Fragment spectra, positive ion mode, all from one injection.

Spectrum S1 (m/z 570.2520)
131.051 9
169.068 11
170.074 11
174.072 25
175.085 12
179.073 9
181.048 16 C9H9O4+
182.054 16
185.116 9 C10H17O3+
189.088 15
201.091 16 C13H13O2+
219.103 100 C13H15O3+
220.108 16
237.114 17
238.114 9
239.084 9 C19H11+
239.115 10
272.113 10 C12H18NO6+
320.104 10
325.165 8 C17H25O6+
337.099 9
544.445 11
Call: Ion formula probably C27H40NO12+. Estimated probability 0.65. RT 168 s.
Ranked candidates for C27H36O12 [M+NH4]+: COc1cc2c(cc1O)C(c1cc(OC)c(O)c(OC)c1)C(CO)C(COC1OC(CO)C(O)C(O)C1O)C2 0.13 | 5'-Methoxyisolariciresinol 3alpha-O-beta-glucopyranoside, COc1cc2c(cc1O)C(c1cc(OC)c(O)c(OC)c1)C(COC1OC(CO)C(O)C(O)C1O)C(CO)C2 0.09 | other 0.78

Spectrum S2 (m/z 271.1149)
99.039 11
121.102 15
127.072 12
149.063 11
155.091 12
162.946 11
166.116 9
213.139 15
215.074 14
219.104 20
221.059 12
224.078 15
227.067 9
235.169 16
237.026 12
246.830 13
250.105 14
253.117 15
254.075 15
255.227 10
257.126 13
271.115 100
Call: Ion formula probably C11H20NaO6+. This ion alone may not settle the call. Much of the strong signal is not assigned to this ion. RT 163 s.

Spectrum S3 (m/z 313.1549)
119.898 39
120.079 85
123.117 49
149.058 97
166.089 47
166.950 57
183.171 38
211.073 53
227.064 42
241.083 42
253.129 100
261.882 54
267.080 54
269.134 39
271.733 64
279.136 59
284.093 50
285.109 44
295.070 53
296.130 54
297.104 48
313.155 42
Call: Ion formula probably C18H21N2O3+. Much of the strong signal is not assigned to this ion. RT 172 s.

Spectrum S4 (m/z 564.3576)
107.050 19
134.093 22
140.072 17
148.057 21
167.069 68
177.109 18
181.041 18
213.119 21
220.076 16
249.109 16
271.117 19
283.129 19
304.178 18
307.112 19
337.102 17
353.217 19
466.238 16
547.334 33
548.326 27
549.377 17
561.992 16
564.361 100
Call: Ion formula probably C24H54NO13+. A better scan would help confirm this. RT 176 s.

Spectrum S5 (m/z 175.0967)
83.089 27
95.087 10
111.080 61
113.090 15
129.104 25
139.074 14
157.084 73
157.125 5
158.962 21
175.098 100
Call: Mass differences fit CH2O2 + H2O to 111.080. Small ions: 129.104 C6H13N2O+. RT 166 s.

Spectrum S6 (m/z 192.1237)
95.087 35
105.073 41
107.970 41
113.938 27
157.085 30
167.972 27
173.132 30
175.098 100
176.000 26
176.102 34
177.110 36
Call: Ion formula probably C8H18NO4+. Much of the strong signal is not assigned to this ion. RT 166 s.

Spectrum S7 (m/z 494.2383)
123.042 26
167.065 29
173.129 36
180.076 30
211.077 78
212.079 30
237.092 51 C16H13O2+
239.115 32
241.083 35
266.132 28
268.166 27
278.137 26 C15H20NO4+
279.138 42
291.112 29
297.146 100 C19H21O3+
297.184 28 C20H25O2+
313.139 28
349.182 27
370.650 31
411.219 32
461.186 29
477.256 27
Call: Ion formula probably C25H36NO9+. A better scan would help confirm this. Estimated probability 0.79. RT 170 s.

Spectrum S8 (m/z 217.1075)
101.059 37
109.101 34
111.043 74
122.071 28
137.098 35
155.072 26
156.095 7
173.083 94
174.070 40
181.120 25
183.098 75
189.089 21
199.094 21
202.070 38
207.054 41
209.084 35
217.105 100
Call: Ion formula C10H17O5+; adduct and structure open. A better scan would help confirm this. RT 170 s.

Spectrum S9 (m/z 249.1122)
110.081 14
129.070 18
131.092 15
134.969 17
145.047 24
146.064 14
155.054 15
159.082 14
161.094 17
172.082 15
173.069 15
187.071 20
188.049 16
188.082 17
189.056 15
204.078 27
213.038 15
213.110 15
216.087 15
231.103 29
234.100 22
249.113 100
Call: Ion formula probably C14H17O4+. Much of the strong signal is not assigned to this ion. RT 169 s.

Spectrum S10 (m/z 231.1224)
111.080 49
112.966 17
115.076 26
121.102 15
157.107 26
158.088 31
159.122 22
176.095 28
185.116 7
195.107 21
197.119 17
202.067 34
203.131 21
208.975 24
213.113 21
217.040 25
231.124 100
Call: Ion formula probably C11H19O5+. A better scan would help confirm this. RT 163 s.

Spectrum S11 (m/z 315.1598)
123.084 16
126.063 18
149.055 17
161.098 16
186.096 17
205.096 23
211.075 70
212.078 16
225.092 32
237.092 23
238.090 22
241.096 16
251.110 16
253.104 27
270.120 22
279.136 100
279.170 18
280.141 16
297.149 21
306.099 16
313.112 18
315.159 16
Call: C19H23O4+; most likely C19H22O4 as [M+H]+. No structure assigned. Much of the strong signal is not assigned to this ion. RT 169 s.

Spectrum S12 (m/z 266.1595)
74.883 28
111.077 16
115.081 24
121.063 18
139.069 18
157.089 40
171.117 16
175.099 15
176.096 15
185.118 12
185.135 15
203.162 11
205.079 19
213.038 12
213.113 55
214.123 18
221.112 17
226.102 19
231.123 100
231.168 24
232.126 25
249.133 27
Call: Ion formula probably C11H24NO6+. Much of the strong signal is not assigned to this ion. RT 163 s.

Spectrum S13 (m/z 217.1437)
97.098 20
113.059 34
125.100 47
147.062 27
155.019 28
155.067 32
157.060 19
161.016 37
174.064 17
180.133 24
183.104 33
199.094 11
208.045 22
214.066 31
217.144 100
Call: Ion formula probably C11H21O4+. This spectrum alone may not be enough to confirm it. Much of the strong signal is not assigned to this ion. RT 166 s.

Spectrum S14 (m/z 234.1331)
105.045 6
111.043 22 C6H7O2+
129.006 9
137.063 7
147.065 6 C6H11O4+ (loss of C4H9NO)
155.073 12
156.080 9
173.081 35 C8H13O4+ (loss of C2H7NO)
174.085 7
174.931 7
181.092 6
197.046 6
199.066 5
199.096 7 C10H15O4+ (loss of H2O + NH3)
211.772 7
216.119 7
216.932 6
217.077 8
217.107 100 C10H17O5+ (loss of NH3)
218.111 13
234.135 14 C10H20NO5+ precursor
Call: Ion formula C10H20NO5+; adduct and structure open. A better scan would help confirm this. Estimated probability 0.97. RT 170 s.

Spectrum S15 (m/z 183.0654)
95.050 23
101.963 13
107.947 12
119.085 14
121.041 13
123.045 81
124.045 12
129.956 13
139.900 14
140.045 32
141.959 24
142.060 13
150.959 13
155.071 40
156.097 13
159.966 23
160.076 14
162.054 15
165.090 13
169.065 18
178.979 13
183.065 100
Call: Tentatively Syringaldehyde, COc1cc(C=O)cc(OC)c1O or a related isomer (C9H10O4, [M+H]+). RT 164 s.

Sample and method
Organism or sample type: Homo sapiens
MS platform: maXis
This injection: time: week 9; treatment: personal products resumed; clinical group: healthy; material: skin swab, Foot; method: C18 positive ESI, maXis Q-TOF
Title: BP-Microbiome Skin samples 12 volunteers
